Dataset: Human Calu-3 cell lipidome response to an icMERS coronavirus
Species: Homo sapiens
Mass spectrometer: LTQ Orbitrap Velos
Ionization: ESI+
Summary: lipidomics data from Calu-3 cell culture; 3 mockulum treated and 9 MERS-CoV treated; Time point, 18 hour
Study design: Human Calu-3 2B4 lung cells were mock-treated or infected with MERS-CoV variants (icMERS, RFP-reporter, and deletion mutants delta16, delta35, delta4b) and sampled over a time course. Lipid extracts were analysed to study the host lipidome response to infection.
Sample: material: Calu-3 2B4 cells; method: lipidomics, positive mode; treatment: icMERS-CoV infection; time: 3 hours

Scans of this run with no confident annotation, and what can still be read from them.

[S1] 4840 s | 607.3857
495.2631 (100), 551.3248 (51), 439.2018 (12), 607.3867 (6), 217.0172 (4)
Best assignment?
Likely formula C38H55O4P ([M+H]+, ion C38H56O4P+).
Possible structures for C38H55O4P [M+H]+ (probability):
CC(C)(C)c1ccc(OP(=O)(Oc2ccc(C(C)(C)C)cc2C(C)(C)C)Oc2ccc(C(C)(C)C)cc2C(C)(C)C)cc1 (in silico) 16%
(2-tert-butylphenyl) bis(2,4-ditert-butylphenyl) phosphate, CC(C)(C)c1ccc(OP(=O)(Oc2ccccc2C(C)(C)C)Oc2ccc(C(C)(C)C)cc2C(C)(C)C)c(C(C)(C)C)c1 4%
none of these 80%
Assigned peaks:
m/z 607.3867 precursor
m/z 551.3248 C34H48O4P+
m/z 495.2631 C30H40O4P+
m/z 439.2018 C26H32O4P+

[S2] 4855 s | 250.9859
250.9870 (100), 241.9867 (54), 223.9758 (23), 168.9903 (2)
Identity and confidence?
Reads as inorganic or metal-containing ion.

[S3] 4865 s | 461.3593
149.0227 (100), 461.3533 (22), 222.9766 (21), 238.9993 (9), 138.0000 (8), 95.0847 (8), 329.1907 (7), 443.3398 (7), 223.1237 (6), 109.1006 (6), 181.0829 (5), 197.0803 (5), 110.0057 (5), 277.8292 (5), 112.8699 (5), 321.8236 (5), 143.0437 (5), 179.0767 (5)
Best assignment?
Likely formula C29H48O4 ([M+H]+, ion C29H49O4+). Class: Benzene and substituted derivatives. This scan alone may not settle the call.
Possible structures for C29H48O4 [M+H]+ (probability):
1-O-decyl 2-O-undecyl benzene-1,2-dicarboxylate, CCCCCCCCCCCOC(=O)c1ccccc1C(=O)OCCCCCCCCCC 12%
2-henicosoxycarbonylbenzoic acid, CCCCCCCCCCCCCCCCCCCCCOC(=O)c1ccccc1C(=O)O 4%
1-O-octyl 2-O-tridecyl benzene-1,2-dicarboxylate, CCCCCCCCCCCCCOC(=O)c1ccccc1C(=O)OCCCCCCCC 3%
none of these 81%
Assigned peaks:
m/z 197.0803 C10H13O4+
m/z 149.0227 C8H5O3+
m/z 109.1006 C8H13+
m/z 95.0847 C7H11+

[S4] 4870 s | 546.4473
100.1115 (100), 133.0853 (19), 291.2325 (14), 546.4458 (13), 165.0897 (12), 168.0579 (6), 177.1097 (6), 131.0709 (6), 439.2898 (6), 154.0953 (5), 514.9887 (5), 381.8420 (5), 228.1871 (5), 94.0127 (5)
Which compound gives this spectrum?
Tentative composition C34H60NO4+. This scan alone may not settle the call.
Assigned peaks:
m/z 546.4458 precursor
m/z 165.0897 C10H13O2+
m/z 100.1115 C6H14N+
m/z 94.0127 CH4NO4+

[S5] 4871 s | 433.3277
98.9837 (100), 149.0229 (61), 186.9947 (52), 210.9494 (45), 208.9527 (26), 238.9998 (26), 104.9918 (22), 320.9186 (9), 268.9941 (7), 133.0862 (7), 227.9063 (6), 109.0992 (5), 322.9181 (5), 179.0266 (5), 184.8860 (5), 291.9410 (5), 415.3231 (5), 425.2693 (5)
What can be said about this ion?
Tentative composition C27H45O4+. This scan alone may not settle the call.

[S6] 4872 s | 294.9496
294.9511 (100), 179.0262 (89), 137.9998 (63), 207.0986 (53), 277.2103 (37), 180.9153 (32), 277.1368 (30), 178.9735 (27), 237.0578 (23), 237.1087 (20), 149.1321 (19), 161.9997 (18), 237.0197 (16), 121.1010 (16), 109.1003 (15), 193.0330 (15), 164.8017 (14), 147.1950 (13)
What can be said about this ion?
No formula scored well. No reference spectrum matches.

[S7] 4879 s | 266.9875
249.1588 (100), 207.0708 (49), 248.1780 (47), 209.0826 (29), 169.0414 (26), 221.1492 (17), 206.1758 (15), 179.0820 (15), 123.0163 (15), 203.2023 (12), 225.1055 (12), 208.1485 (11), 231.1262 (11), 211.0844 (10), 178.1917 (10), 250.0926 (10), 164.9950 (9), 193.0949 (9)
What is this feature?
Reads as inorganic or metal-containing ion. This scan alone may not settle the call.

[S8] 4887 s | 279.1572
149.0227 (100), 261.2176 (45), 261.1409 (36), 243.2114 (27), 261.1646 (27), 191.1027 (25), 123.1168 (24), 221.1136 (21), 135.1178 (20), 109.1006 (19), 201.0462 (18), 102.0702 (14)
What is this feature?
Small ions: 123.1168 C9H15+, 109.1006 C8H13+. No formula scored well. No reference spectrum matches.
